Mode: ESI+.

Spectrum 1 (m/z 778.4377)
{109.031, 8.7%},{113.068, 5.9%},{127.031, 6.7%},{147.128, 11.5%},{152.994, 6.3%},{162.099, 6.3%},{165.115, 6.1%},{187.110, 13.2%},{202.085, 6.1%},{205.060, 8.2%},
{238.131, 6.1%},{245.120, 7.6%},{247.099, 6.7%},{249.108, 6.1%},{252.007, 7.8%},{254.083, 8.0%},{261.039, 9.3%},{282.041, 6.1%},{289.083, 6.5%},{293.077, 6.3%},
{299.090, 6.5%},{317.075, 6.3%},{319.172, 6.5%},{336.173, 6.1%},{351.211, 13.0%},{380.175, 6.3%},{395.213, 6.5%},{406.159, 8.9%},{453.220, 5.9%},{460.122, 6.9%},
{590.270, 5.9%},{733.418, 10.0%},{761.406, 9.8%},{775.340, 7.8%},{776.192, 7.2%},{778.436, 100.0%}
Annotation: Best ion formula, uncertain: C32H69NNaO18+. Another ion of the same compound would help confirm this. Retention 180 s.
Peak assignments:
  202.085: C12H12NO2+
  261.039: C13H9O6+
  761.406: C32H66NaO18+ loss of NH3
  778.436: precursor

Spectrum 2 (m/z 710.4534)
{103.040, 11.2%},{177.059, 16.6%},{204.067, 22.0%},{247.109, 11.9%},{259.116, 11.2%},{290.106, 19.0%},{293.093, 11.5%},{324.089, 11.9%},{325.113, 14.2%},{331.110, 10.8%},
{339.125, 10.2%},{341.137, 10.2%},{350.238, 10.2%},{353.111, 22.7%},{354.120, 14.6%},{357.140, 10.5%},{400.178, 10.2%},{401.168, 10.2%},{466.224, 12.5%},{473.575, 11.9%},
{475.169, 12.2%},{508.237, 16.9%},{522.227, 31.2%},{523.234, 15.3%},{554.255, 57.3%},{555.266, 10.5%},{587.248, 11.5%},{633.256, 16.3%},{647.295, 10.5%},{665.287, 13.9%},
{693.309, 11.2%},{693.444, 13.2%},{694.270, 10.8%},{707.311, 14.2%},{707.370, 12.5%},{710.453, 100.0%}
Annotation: Best ion formula, uncertain: C31H68NO16+. A better scan would help confirm this. Retention 180 s.

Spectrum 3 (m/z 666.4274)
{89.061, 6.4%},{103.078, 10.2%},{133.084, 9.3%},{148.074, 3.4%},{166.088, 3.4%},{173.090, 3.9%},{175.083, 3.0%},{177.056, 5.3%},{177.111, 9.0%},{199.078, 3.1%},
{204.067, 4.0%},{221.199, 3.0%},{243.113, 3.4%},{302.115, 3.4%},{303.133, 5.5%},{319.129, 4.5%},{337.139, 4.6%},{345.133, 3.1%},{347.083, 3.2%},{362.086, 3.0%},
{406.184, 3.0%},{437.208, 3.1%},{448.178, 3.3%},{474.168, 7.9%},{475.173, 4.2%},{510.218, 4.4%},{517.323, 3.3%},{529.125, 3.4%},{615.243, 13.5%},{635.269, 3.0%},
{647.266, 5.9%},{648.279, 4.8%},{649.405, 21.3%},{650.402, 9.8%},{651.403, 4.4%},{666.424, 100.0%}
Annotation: Best ion formula, uncertain: C29H64NO15+. Retention 181 s.

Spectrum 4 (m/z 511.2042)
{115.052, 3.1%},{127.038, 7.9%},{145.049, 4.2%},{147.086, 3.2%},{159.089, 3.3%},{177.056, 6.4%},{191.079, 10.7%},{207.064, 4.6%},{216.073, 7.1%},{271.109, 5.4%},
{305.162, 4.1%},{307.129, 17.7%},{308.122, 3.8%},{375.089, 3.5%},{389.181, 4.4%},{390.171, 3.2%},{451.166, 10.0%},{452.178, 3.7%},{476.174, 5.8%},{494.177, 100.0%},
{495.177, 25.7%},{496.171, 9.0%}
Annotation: Neutral losses: NH3 to 494.177. Formula candidates: C25H30F3N2O6+, score 0.62. Under C25H30F3N2O6+: peaks explained: 495.177 C24H26F3N2O6+, 494.177 C25H27F3NO6+, 451.166 C22H25F2N2O6+, 177.056 C7H10FO4+, 145.049 C6H9O4+, 127.038 C6H7O3+. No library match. Retention 182 s.

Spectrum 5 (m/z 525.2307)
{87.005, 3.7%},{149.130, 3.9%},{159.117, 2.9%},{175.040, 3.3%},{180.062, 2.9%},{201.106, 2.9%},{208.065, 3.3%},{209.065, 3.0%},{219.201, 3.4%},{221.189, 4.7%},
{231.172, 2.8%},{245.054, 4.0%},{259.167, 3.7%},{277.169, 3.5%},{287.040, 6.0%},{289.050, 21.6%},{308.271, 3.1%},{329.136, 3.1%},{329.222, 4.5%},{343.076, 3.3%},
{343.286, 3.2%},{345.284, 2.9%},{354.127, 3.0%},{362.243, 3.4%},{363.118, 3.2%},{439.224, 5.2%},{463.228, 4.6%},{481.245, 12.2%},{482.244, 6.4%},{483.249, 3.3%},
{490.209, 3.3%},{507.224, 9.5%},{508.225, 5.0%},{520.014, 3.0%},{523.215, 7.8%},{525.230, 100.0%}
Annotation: Best ion formula, uncertain: C24H38NaO11+. Retention 183 s.

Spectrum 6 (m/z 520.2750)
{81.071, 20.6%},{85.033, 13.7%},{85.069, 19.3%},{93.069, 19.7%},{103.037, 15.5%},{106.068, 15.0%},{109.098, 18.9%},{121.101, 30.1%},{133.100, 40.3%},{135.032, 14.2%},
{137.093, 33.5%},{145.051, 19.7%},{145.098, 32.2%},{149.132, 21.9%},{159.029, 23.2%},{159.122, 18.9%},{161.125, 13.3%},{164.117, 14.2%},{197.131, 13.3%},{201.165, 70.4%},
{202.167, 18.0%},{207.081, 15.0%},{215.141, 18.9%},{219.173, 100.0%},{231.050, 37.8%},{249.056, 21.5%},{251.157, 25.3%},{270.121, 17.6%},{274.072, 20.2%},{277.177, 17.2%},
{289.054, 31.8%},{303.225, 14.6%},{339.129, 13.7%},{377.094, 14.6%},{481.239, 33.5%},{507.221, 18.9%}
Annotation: Best ion formula, uncertain: C24H42NO11+. Retention 183 s.
Peak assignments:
  81.071: C6H9+
  93.069: C7H9+
  121.101: C9H13+
  133.100: C10H13+
  149.132: C11H17+
  159.029: C6H7O5+
  197.131: C15H17+
  201.165: C15H21+
  207.081: C15H11O+
  215.141: C15H19O+
  219.173: C15H23O+
  231.050: C9H11O7+
  274.072: C14H12NO5+
  277.177: C17H25O3+
  289.054: C11H13O9+
  339.129: C13H23O10+

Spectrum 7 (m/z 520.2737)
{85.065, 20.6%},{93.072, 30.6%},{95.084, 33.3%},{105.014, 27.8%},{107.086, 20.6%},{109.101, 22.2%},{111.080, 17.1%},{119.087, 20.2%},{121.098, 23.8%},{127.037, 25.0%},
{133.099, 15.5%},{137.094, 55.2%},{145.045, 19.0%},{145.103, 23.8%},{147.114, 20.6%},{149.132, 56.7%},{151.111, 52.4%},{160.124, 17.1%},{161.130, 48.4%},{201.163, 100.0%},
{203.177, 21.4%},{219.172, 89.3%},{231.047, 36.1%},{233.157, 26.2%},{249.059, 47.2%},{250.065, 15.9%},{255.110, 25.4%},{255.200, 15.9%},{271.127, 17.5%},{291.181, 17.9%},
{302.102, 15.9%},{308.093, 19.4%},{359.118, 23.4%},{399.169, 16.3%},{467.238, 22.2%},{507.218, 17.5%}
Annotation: Best ion formula, uncertain: C24H42NO11+. Retention 184 s.
Peak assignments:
  85.065: C5H9O+
  95.084: C7H11+
  107.086: C8H11+
  109.101: C8H13+
  111.080: C7H11O+
  127.037: C6H7O3+
  137.094: C9H13O+
  149.132: C11H17+
  151.111: C10H15O+
  201.163: C15H21+
  203.177: C15H23+
  219.172: C15H23O+
  231.047: C9H11O7+
  249.059: C9H13O8+
  291.181: C14H27O6+

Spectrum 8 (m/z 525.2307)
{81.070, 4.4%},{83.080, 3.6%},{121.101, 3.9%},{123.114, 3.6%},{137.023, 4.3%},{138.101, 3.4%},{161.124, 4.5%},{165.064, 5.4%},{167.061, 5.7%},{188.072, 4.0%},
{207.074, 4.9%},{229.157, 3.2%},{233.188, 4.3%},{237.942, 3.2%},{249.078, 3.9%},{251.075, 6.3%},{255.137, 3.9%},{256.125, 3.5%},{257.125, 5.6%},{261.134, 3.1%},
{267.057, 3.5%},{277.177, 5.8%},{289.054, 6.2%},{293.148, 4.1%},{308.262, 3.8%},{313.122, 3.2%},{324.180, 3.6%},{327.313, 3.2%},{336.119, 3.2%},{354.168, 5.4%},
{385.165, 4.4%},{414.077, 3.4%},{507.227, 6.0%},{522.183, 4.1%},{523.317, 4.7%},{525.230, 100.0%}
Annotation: Best ion formula, uncertain: C24H38NaO11+. A better scan would help confirm this. Retention 185 s.

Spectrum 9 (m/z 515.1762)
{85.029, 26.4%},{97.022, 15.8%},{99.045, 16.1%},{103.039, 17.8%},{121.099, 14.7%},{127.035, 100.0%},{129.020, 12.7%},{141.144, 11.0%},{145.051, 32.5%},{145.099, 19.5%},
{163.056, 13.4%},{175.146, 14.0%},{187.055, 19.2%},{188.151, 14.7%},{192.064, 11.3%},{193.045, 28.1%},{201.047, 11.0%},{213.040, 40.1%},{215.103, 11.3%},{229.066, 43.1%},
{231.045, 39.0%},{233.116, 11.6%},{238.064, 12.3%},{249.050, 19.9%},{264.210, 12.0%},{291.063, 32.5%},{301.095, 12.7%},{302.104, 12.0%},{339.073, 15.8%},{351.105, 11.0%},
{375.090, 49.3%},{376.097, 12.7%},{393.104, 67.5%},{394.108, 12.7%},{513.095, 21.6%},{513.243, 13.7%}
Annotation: Best ion formula, uncertain: C23H31O13+. A better scan would help confirm this. Retention 185 s.

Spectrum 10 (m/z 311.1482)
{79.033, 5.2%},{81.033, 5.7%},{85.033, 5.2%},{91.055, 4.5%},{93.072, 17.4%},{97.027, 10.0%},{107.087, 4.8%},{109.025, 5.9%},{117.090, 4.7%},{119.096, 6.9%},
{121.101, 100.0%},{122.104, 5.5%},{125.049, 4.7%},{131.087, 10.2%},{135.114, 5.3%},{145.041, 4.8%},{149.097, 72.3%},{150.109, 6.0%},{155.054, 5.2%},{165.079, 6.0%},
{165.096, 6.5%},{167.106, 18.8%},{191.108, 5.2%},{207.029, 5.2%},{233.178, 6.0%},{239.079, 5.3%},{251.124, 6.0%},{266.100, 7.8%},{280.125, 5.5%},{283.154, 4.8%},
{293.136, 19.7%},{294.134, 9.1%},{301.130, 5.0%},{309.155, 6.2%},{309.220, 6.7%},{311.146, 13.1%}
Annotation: Likely formula C16H22O6 ([M+H]+, ion C16H23O6+). Retention 186 s.
Peak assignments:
  81.033: C5H5O+
  91.055: C7H7+
  97.027: C5H5O2+
  117.090: C6H13O2+
  121.101: C9H13+
  149.097: C10H13O+
  155.054: C4H11O6+
  167.106: C10H15O2+
  283.154: C15H23O5+ loss of CO
  293.136: C16H21O5+ loss of H2O
  311.146: precursor

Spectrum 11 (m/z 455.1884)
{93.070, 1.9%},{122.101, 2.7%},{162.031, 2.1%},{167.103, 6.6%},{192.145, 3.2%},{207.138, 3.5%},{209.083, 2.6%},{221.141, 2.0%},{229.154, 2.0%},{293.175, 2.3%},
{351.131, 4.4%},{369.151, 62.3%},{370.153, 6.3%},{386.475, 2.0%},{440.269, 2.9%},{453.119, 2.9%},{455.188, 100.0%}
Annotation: Likely formula C20H32O10 ([M+Na]+, ion C20H32NaO10+). A better scan would help confirm this. Retention 186 s.
Peak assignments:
  167.103: C8H16NaO2+
  207.138: C13H19O2+
  351.131: C14H23O10+
  455.188: precursor

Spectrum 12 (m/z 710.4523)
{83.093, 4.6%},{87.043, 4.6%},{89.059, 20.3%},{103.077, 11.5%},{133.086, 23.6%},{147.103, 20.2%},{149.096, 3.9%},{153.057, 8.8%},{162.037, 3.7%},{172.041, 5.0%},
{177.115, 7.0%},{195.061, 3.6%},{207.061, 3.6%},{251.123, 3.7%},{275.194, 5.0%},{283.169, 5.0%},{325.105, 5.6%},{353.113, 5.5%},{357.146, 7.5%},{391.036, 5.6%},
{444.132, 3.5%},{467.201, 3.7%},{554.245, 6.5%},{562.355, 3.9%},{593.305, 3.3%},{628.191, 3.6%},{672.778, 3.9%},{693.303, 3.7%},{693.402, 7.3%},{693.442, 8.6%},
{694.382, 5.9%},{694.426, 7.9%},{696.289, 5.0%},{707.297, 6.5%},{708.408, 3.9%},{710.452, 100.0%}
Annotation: Best ion formula, uncertain: C31H68NO16+. Retention 187 s.

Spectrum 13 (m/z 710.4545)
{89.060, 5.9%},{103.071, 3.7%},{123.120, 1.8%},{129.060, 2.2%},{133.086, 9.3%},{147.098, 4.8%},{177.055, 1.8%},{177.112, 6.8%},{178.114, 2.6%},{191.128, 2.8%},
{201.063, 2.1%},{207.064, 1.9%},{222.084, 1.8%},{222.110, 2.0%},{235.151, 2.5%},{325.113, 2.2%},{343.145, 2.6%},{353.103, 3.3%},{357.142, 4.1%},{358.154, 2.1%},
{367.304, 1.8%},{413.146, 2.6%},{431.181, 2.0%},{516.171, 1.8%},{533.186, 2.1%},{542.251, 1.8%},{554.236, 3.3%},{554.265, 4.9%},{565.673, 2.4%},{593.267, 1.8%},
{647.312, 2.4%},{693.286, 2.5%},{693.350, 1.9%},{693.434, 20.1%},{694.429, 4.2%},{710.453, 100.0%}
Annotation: Best ion formula, uncertain: C31H68NO16+. A better scan would help confirm this. Retention 188 s.

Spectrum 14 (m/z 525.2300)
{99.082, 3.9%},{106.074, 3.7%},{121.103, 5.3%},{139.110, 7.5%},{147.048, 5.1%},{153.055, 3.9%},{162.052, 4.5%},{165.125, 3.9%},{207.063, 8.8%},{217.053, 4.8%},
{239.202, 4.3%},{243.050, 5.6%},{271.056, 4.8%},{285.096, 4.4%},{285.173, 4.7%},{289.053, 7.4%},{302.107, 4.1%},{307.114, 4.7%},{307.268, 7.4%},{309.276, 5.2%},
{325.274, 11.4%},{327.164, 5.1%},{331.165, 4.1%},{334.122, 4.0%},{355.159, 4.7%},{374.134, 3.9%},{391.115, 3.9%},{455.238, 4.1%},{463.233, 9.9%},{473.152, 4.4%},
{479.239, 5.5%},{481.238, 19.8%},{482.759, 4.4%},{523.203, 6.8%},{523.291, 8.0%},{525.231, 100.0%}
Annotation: Best ion formula, uncertain: C24H38NaO11+. Retention 188 s.
Peak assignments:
  153.055: C8H9O3+
  165.125: C9H18NaO+
  217.053: C5H13O9+
  239.202: C15H27O2+
  243.050: C10H11O7+
  285.096: C13H17O7+
  325.274: C20H37O3+
  327.164: C13H27O9+
  355.159: C14H27O10+
  463.233: C23H36NaO8+ loss of CH2O3
  481.238: C23H38NaO9+ loss of CO2
  525.231: precursor

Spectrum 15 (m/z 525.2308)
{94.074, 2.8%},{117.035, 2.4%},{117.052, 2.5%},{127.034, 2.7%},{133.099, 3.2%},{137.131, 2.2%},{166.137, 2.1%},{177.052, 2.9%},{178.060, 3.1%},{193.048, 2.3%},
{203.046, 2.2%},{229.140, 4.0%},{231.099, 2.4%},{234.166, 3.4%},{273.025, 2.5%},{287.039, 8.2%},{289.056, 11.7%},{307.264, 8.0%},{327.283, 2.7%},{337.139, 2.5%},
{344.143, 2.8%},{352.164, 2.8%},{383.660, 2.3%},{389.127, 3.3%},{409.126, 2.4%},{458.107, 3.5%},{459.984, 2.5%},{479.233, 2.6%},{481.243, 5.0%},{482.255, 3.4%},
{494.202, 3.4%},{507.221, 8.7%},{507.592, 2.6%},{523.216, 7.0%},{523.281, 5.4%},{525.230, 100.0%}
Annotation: Best ion formula, uncertain: C24H38NaO11+. Retention 189 s.
Peak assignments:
  117.035: C8H5O+
  177.052: C8H10NaO3+
  229.140: C10H22NaO4+
  273.025: C10H9O9+
  289.056: C11H13O9+
  307.264: C20H35O2+
  481.243: C23H38NaO9+ loss of CO2
  507.221: C24H36NaO10+ loss of H2O
  525.230: precursor

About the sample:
Sample origin: Citrus sinensis
Mass spectrometer: maXis 4G
Extract: ethanol (100%)
Material: leaf
Study: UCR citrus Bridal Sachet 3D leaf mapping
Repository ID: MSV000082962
